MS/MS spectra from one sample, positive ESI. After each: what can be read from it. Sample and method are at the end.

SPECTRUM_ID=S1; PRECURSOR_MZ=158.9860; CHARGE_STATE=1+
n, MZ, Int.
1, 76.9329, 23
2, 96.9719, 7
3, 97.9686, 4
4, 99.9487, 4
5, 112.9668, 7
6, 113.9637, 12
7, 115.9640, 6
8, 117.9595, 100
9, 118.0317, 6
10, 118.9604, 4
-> Likely inorganic or metal-containing ion. RT 14.3 min.

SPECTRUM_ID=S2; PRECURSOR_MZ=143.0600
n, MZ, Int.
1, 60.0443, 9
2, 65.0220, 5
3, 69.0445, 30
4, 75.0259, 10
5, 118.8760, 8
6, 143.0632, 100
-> No formula scored well. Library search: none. RT 13.9 min.

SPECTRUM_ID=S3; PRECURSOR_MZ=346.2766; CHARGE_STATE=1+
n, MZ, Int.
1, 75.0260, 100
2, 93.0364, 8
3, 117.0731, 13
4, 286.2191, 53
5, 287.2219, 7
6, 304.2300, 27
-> Mass differences fit C3H6 to 304.2300. Ranked ion formulas (unconfirmed): C19H40NO2S+, score 0.16. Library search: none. RT 13.8 min.

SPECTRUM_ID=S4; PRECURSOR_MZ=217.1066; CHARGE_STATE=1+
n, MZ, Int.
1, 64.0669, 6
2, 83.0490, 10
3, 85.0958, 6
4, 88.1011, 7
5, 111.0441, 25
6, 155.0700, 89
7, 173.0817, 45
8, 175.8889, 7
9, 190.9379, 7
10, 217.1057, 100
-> [M+H]+ of C10H16O5; best candidate, uncertain: Lactone G (AA-DEG), O=C1CCCCC(=O)OCCOCCO1. A better scan would help confirm this. RT 13.4 min.
Structure candidates, most likely first: Lactone G (AA-DEG), O=C1CCCCC(=O)OCCOCCO1 as [M+H]+ (0.63); bis(2-hydroxyethyl) hexanedioate, O=C(CCCCC(=O)OCCO)OCCO as [M+H-H2O]+ (0.06); 6-[2-(2-hydroxyethoxy)ethoxy]-6-oxohexanoic acid, O=C(O)CCCCC(=O)OCCOCCO as [M+H-H2O]+ (0.05); other (0.26)
Peak assignments: 217.1057 C10H17O5+ (precursor); 173.0817 C8H13O4+; 155.0700 C8H11O3+; 111.0441 C6H7O2+; 83.0490 C5H7O+

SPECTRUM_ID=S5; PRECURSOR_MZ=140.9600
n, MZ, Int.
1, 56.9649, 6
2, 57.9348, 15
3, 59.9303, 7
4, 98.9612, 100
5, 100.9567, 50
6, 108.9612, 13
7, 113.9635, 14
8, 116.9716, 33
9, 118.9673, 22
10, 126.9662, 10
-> Likely inorganic or metal-containing ion. RT 14.3 min.

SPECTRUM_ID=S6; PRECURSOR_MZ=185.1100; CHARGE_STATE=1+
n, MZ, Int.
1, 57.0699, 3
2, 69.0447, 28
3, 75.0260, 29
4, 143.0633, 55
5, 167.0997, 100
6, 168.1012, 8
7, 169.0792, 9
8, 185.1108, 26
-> Mass differences fit H2O to 167.0997, C3H6 to 143.0633. Low-mass fragments fit 69.0447 C3H5N2+. No formula scored well. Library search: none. RT 14.0 min.

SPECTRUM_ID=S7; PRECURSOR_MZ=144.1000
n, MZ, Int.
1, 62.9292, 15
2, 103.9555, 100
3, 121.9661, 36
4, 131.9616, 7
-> Likely inorganic or metal-containing ion. RT 13.3 min.

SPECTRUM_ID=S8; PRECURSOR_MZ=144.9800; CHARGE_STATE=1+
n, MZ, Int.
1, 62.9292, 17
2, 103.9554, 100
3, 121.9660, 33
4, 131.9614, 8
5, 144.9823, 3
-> Likely inorganic or metal-containing ion. RT 14.1 min.

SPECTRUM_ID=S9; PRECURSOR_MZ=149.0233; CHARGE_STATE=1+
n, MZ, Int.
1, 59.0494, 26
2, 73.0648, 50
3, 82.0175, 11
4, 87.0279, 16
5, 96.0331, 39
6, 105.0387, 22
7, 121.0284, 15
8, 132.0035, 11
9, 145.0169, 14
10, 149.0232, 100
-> Ion formula probably C8H5O3+. A better scan would help confirm this. Some main peaks are unassigned, so the spectrum may be mixed. RT 14.4 min.

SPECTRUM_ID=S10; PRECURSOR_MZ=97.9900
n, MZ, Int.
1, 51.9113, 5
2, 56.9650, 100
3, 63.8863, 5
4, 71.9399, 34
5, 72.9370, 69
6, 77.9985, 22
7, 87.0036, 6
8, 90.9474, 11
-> Likely inorganic or metal-containing ion. A better scan would help confirm this. RT 14.4 min.

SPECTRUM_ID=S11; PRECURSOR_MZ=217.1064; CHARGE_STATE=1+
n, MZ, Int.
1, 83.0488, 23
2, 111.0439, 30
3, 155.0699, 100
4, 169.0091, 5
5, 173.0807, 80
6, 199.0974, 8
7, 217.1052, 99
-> [M+H]+ of C10H16O5; best candidate, uncertain: Lactone G (AA-DEG), O=C1CCCCC(=O)OCCOCCO1. A better scan would help confirm this. RT 13.9 min.
Structure candidates for C10H16O5 [M+H]+, most likely first: Lactone G (AA-DEG), O=C1CCCCC(=O)OCCOCCO1 (0.58); other (0.42)
Peak assignments: 217.1052 C10H17O5+ (precursor); 199.0974 C10H15O4+; 173.0807 C8H13O4+; 155.0699 C8H11O3+; 111.0439 C6H7O2+; 83.0488 C5H7O+

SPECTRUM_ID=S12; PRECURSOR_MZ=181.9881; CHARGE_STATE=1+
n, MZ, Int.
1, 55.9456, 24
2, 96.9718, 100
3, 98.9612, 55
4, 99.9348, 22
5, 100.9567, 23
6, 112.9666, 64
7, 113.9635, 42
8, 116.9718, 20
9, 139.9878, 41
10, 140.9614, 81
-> Likely inorganic or metal-containing ion. RT 14.2 min.

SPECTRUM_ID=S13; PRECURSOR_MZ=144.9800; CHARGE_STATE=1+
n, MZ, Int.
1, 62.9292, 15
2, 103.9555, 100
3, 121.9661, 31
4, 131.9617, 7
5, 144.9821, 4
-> Likely inorganic or metal-containing ion. RT 13.7 min.

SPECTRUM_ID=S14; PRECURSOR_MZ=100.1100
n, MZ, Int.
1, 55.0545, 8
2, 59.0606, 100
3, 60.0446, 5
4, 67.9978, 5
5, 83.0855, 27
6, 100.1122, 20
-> No formula scored well. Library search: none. RT 13.3 min.

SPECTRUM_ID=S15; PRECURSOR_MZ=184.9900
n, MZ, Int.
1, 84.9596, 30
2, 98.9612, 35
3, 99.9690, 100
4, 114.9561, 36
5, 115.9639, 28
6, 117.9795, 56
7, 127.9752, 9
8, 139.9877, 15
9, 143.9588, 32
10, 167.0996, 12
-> Likely inorganic or metal-containing ion. RT 14.3 min.

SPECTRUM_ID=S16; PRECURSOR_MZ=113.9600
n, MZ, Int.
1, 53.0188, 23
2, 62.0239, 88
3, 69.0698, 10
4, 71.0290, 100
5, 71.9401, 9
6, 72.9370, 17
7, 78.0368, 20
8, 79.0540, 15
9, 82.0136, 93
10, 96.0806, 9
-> Likely inorganic or metal-containing ion. A better scan would help confirm this. RT 14.3 min.

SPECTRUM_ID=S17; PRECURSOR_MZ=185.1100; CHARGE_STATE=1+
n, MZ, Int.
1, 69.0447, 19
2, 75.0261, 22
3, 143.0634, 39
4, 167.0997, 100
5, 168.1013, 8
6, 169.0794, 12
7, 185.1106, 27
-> Mass differences fit H2O to 167.0997, C3H6 to 143.0634. Low-mass fragments fit 69.0447 C3H5N2+. No formula scored well. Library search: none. RT 13.7 min.

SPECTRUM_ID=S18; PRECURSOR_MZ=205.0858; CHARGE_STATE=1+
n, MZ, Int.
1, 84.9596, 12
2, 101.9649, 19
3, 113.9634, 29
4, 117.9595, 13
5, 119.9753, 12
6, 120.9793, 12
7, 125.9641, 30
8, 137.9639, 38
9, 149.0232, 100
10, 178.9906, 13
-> [M+H-H2O]+ of C12H14O4; best candidate, uncertain: Monobutyl phthalate, CCCCOC(=O)c1ccccc1C(=O)O. Some main peaks are unassigned, so the spectrum may be mixed. RT 14.4 min.

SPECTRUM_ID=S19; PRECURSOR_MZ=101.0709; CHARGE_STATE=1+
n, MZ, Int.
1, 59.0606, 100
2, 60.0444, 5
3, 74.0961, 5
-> C4H9N2O+; most likely C4H8N2O as [M+H]+. No structure assigned. A better scan would help confirm this. RT 13.5 min.
Peak assignments: 60.0444 C2H6NO+; 59.0606 C2H7N2+

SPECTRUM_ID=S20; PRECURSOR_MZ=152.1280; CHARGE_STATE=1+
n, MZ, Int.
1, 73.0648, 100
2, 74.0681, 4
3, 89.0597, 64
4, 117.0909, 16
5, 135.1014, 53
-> Likely 2-(2-Ethoxyethoxy)ethanol, CCOCCOCCO (C6H14O3, [M+NH4]+). RT 13.4 min.
Structure candidates for C6H14O3 [M+NH4]+, most likely first: 2-(2-Ethoxyethoxy)ethanol, CCOCCOCCO (0.81); other (0.19)
Peak assignments: 135.1014 C6H15O3+; 117.0909 C6H13O2+; 89.0597 C4H9O2+; 73.0648 C4H9O+ (*CCOCC)

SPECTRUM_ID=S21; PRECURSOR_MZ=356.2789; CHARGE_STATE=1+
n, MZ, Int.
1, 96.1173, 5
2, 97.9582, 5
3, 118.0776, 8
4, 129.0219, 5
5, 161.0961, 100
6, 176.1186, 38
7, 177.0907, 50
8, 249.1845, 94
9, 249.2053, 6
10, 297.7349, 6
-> [M+NH4]+ of C20H34O4; best candidate, uncertain: 1,4-bis(2-tert-butylperoxypropan-2-yl)benzene, CC(C)(C)OOC(C)(C)c1ccc(C(C)(C)OOC(C)(C)C)cc1. RT 13.2 min.
Structure candidates for C20H34O4 [M+NH4]+, most likely first: 1,4-bis(2-tert-butylperoxypropan-2-yl)benzene, CC(C)(C)OOC(C)(C)c1ccc(C(C)(C)OOC(C)(C)C)cc1 (0.56); other (0.44)
Peak assignments: 249.2053 C13H29O4+; 177.0907 C11H13O2+; 161.0961 C11H13O+

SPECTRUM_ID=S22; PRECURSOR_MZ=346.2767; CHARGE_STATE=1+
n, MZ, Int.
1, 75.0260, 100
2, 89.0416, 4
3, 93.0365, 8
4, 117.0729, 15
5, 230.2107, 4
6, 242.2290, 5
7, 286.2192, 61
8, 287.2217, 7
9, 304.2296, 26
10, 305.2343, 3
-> Mass differences fit C3H6 to 304.2296. Ranked ion formulas (unconfirmed): C19H40NO2S+, score 0.36. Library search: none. RT 14.3 min.

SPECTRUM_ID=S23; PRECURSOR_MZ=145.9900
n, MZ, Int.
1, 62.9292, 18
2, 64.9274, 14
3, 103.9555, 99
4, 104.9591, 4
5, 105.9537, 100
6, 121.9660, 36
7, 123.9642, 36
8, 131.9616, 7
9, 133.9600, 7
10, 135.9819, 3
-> Likely inorganic or metal-containing ion. RT 13.7 min.

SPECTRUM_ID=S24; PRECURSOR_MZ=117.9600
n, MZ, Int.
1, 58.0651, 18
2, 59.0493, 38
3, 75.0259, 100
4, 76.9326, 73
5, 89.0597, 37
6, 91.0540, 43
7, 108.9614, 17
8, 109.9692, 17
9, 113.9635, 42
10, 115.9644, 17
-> No formula scored well. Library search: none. RT 14.4 min.

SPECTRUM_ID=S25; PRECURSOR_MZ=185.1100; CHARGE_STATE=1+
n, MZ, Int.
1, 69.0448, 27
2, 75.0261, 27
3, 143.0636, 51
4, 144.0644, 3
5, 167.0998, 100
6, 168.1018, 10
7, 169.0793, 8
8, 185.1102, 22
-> Mass differences fit H2O to 167.0998, C3H6 to 143.0636. Low-mass fragments fit 69.0448 C3H5N2+. No formula scored well. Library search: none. RT 13.3 min.

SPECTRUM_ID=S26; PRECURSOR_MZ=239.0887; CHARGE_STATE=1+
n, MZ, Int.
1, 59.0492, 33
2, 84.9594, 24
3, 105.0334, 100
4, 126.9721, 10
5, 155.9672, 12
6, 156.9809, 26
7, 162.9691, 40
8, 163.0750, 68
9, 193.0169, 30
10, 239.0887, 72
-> [M+Na]+ of C10H16O5; best candidate, uncertain: Lactone G (AA-DEG), O=C1CCCCC(=O)OCCOCCO1. Another ion of the same compound would help confirm this. RT 14.3 min.
Peak assignments: 239.0887 C10H16NaO5+ (precursor); 163.0750 C10H11O2+; 105.0334 C7H5O+; 59.0492 C3H7O+

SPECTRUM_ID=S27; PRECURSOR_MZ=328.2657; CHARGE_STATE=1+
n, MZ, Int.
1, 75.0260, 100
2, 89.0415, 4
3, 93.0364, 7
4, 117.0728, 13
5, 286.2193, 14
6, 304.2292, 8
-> Mass differences fit C3H6 to 286.2193. Ranked ion formulas (unconfirmed): C19H38NOS+, score 0.41. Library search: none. RT 13.9 min.

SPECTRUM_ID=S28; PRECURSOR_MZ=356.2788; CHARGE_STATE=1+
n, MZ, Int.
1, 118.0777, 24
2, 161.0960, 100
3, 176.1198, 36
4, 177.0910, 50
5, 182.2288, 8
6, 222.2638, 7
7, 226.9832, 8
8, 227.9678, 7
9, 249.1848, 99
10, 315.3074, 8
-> [M+NH4]+ of C20H34O4; best candidate, uncertain: 1,4-bis(2-tert-butylperoxypropan-2-yl)benzene, CC(C)(C)OOC(C)(C)c1ccc(C(C)(C)OOC(C)(C)C)cc1. RT 13.6 min.
Structure candidates for C20H34O4 [M+NH4]+, most likely first: 1,4-bis(2-tert-butylperoxypropan-2-yl)benzene, CC(C)(C)OOC(C)(C)c1ccc(C(C)(C)OOC(C)(C)C)cc1 (0.55); other (0.45)
Peak assignments: 177.0910 C11H13O2+; 161.0960 C11H13O+

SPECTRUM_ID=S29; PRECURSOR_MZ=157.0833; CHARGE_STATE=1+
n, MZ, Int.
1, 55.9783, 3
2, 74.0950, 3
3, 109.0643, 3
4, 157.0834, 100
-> Composition C6H14NaO3+; not identified further. Another ion of the same compound would help confirm this. RT 13.1 min.

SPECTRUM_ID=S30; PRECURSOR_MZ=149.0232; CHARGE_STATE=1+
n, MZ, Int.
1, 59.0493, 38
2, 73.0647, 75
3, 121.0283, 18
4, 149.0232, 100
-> Ion formula probably C8H5O3+. A better scan would help confirm this. RT 13.9 min.

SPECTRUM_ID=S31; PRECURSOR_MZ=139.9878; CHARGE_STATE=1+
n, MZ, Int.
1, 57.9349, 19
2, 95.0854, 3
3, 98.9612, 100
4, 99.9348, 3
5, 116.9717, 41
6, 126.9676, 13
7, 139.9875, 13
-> Likely inorganic or metal-containing ion. RT 14.2 min.

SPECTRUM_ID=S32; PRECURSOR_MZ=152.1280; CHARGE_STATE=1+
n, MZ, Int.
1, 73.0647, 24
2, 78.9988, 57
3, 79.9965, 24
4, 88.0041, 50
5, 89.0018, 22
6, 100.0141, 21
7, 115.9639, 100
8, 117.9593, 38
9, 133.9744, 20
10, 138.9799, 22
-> Composition C6H18NO3+; not identified further. Some main peaks are unassigned, so the spectrum may be mixed. RT 14.3 min.

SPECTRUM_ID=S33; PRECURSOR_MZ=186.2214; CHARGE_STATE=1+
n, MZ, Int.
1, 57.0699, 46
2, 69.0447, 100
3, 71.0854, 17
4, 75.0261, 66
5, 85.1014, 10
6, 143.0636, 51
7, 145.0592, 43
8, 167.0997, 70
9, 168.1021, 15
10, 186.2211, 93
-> Ion formula probably C12H28N+. A better scan would help confirm this. Some main peaks are unassigned, so the spectrum may be mixed. RT 14.1 min.

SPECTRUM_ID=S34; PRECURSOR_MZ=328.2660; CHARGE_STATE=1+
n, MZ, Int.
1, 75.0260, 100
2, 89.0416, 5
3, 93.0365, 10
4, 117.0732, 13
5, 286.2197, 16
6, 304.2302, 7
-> Mass differences fit C3H6 to 286.2197. Ranked ion formulas (unconfirmed): C19H38NOS+, score 0.39. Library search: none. RT 13.4 min.

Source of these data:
Organisms in the study include: Bacteria, Fungi
Instrument: Q Exactive Plus
Preparation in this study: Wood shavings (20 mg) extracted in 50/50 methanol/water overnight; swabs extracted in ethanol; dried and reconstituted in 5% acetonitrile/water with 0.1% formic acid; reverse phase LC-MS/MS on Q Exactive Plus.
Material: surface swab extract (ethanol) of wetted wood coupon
Extract: ethanol swab extract
Method: reverse phase LC-MS/MS, Q Exactive Plus
Data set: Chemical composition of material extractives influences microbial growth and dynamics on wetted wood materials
